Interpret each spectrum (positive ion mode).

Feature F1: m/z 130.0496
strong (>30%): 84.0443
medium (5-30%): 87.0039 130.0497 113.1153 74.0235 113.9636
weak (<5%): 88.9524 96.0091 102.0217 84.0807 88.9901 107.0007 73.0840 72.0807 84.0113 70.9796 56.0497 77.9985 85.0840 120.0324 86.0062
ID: Likely formula C5H7NO3 ([M+H]+, ion C5H8NO3+). Class: Carboxylic acids and derivatives. Confidence 0.73. Elutes at 44 s.
Structure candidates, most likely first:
Pyroglutamic acid, O=C1CCC(C(=O)O)N1 as [M+H]+ (46%)
glutamic acid, NC(CCC(=O)O)C(=O)O as [M+H-H2O]+ (10%)
4-hydroxy-2,3-dihydro-1H-pyrrole-2-carboxylic acid, O=C(O)C1CC(O)=CN1 as [M+H]+ (6%)
other (38%)
Peak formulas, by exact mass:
m/z 130.0497 C5H8NO3+ (precursor)
m/z 84.0443 C4H6NO+ loss of CH2O2
m/z 74.0235 C2H4NO2+ loss of C3H4O

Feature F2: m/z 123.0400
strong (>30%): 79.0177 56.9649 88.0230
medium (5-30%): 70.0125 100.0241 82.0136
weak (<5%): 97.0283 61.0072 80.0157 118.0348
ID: Probably not a sample metabolite as such: magnesium adduct ion, MgC4H7N2O+. Confidence 0.75. Elutes at 45 s.

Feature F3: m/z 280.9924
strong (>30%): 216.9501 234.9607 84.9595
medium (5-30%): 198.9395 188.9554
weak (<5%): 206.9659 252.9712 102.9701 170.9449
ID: Reads as inorganic or metal-containing ion. Confidence 0.80. Elutes at 47 s.

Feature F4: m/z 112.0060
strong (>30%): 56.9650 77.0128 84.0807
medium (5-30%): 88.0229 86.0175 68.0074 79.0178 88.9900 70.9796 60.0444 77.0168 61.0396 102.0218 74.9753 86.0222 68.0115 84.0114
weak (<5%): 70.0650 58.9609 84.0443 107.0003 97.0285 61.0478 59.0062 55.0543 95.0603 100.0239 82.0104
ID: No annotation. Elutes at 47 s.

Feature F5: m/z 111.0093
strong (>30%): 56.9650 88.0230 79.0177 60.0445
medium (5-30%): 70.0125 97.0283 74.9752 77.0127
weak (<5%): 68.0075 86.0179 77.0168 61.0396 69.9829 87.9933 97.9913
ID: Small ions: 79.0177 C5H3O+, 60.0445 C2H6NO+. Elutes at 48 s.

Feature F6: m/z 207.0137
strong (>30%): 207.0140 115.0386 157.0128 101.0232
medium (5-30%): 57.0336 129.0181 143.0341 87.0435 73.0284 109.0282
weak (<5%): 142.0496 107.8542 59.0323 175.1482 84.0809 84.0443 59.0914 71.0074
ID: Composition C5H9KN2NaO3+; not identified further. Another ion of the same compound would help confirm this. Elutes at 56 s.

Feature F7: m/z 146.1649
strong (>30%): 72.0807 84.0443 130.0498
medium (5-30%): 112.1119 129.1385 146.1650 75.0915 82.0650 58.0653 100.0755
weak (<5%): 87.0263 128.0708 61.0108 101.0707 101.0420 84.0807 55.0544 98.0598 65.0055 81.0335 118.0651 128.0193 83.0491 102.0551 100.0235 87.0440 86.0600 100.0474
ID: Tentatively spermidine, NCCCCNCCCN (C7H19N3, [M+H]+). Some main peaks are unassigned, so the spectrum may be mixed. Elutes at 60 s.

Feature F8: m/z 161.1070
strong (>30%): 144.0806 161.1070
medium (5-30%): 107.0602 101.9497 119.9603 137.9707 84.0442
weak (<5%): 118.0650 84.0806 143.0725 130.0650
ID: Likely Anatabine, C1=CCC(c2cccnc2)NC1 (C10H12N2, [M+H]+). Confidence 0.88. Elutes at 61 s.
Structure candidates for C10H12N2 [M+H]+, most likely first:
Anatabine, C1=CCC(c2cccnc2)NC1 (88%)
other (12%)
Peak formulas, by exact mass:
m/z 161.1070 C10H13N2+ (precursor)
m/z 144.0806 C10H10N+ loss of NH3
m/z 107.0602 C6H7N2+ loss of C4H6

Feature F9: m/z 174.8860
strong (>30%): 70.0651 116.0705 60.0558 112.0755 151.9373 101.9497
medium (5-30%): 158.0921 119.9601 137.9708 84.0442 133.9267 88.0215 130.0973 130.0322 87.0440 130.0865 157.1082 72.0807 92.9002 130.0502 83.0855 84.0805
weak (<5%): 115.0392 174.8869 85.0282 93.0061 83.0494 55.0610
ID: No annotation. Elutes at 66 s.

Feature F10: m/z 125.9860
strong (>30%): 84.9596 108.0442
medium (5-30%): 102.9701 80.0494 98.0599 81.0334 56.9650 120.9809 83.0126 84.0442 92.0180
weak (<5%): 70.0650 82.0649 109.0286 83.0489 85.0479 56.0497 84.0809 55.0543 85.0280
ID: No confident match or formula. Elutes at 70 s.

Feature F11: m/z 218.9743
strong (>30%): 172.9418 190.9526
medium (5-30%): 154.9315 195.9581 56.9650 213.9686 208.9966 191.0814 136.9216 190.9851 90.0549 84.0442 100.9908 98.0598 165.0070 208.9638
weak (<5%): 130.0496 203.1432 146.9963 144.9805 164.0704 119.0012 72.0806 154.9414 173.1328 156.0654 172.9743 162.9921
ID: Reads as inorganic or metal-containing ion. Confidence 0.80. Elutes at 71 s.

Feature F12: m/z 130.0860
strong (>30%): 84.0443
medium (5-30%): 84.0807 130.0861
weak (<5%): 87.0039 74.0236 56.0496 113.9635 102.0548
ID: Tentatively Pipecolic acid, O=C(O)C1CCCCN1 (C6H11NO2, [M+H]+). Confidence 0.68. Elutes at 73 s.
Structure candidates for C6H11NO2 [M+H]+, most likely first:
Pipecolic acid, O=C(O)C1CCCCN1 (68%)
other (32%)
Peak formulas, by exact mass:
m/z 130.0861 C6H12NO2+ (precursor)
m/z 84.0807 C5H10N+ loss of CH2O2
m/z 84.0443 C4H6NO+ loss of C2H6O

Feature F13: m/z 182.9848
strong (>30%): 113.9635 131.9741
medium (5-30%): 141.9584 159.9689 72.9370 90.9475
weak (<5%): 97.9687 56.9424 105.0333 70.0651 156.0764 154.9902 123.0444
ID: Reads as inorganic or metal-containing ion. Confidence 0.80. Elutes at 73 s.

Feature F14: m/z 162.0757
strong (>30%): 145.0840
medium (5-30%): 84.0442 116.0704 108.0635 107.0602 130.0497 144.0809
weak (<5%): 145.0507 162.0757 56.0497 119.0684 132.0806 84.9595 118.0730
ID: Likely formula C6H11NO4 ([M+H]+, ion C6H12NO4+). Some main peaks are unassigned, so the spectrum may be mixed. Elutes at 73 s.

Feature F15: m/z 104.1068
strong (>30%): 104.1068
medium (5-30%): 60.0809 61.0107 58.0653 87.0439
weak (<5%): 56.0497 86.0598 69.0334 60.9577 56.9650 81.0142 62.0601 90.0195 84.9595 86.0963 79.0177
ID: Likely Choline, C[N+](C)(C)CCO (C5H14NO, [M]+). Class: Organonitrogen compounds. Confidence 0.80. Elutes at 74 s.
Structure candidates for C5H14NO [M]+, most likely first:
Choline, C[N+](C)(C)CCO (80%)
other (20%)
Peak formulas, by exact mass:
m/z 104.1068 C5H14NO+ (precursor)
m/z 86.0963 C5H12N+ loss of H2O
m/z 62.0601 C2H8NO+ loss of C3H6
m/z 60.0809 C3H10N+ protonated trimethylamine
m/z 58.0653 C3H8N+ dimethyliminium
m/z 56.0497 C3H6N+ loss of C2H8O

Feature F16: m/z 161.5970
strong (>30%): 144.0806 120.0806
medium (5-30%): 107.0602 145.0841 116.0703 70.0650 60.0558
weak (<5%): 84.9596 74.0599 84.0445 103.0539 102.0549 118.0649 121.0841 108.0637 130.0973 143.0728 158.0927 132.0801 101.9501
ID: Unassigned. Elutes at 77 s.

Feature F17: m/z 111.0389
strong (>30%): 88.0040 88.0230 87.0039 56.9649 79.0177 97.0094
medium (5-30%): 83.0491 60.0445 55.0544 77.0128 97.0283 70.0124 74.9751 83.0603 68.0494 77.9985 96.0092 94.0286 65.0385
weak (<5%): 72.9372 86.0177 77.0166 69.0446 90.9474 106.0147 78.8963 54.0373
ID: Small ions: 60.0445 C2H6NO+. Elutes at 80 s.

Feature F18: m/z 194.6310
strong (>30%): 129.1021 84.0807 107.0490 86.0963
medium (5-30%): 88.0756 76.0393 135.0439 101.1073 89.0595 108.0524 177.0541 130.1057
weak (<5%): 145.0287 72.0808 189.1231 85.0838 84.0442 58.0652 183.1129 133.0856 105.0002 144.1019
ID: Not annotated. Elutes at 89 s.

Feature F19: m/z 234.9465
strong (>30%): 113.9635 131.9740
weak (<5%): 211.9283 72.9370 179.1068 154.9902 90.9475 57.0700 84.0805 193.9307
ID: Reads as inorganic or metal-containing ion. Confidence 0.80. Elutes at 96 s.

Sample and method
Organism or sample type: Nicotiana benthamiana
Instrument: Q Exactive
Preparation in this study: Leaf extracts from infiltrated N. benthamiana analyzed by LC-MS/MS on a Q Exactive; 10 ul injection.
Genotype: expressing PmSPS2
Treatment: no labeled substrate
Material: leaf
Dataset: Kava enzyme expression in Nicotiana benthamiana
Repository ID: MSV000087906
